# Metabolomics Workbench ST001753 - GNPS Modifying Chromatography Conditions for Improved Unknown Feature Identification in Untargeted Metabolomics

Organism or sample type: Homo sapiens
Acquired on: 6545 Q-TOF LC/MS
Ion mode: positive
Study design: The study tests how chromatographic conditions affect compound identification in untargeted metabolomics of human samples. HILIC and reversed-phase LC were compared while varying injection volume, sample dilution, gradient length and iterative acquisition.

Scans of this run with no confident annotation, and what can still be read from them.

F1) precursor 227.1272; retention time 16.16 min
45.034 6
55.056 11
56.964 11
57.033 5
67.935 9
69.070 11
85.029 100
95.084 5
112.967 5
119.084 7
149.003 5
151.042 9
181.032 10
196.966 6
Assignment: Tentative composition C12H19O4+. This spectrum alone may not be enough to confirm it. Confidence 0.69.
Annotated peaks: m/z 119.084 C9H11+; m/z 85.029 C4H5O2+; m/z 69.070 C5H9+; m/z 57.033 C3H5O+; m/z 45.034 C2H5O+

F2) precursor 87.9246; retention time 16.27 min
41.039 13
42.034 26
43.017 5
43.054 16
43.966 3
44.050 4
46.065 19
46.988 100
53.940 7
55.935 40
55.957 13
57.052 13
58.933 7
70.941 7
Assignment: Reads as inorganic or metal-containing ion. Confidence 0.80.

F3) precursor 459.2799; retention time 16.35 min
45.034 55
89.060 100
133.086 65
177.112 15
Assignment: Likely decaethylene glycol, OCCOCCOCCOCCOCCOCCOCCOCCOCCOCCO (C20H42O11, [M+H]+). Likely class: Organooxygen compounds. Confidence 0.81.
Annotated peaks: m/z 177.112 C8H17O4+ (*CCOCCOCCOCCO); m/z 133.086 C6H13O3+ (*CCOCCOCCO); m/z 89.060 C4H9O2+ (*CCOCCO); m/z 45.034 C2H5O+
Ranked candidates for C20H42O11 [M+H]+: decaethylene glycol, OCCOCCOCCOCCOCCOCCOCCOCCOCCOCCO, p=0.81; something else, p=0.19

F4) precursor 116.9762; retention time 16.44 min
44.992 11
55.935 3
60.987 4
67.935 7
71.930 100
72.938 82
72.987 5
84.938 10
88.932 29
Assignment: Reads as inorganic or metal-containing ion. Confidence 0.80.

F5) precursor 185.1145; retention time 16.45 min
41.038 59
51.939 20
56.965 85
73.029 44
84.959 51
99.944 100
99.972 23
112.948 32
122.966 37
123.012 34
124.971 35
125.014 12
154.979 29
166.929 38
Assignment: Formula: undetermined. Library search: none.

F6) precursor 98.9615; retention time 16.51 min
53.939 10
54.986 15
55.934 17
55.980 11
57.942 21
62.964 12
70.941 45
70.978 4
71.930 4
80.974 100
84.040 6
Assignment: Reads as inorganic or metal-containing ion. Confidence 0.80.

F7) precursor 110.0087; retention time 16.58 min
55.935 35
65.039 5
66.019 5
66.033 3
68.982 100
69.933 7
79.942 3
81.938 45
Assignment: Reads as inorganic or metal-containing ion. Confidence 0.80.

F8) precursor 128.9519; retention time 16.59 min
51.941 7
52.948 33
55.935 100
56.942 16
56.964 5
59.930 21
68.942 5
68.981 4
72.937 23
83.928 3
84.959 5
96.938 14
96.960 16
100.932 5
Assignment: Reads as inorganic or metal-containing ion. Confidence 0.80.
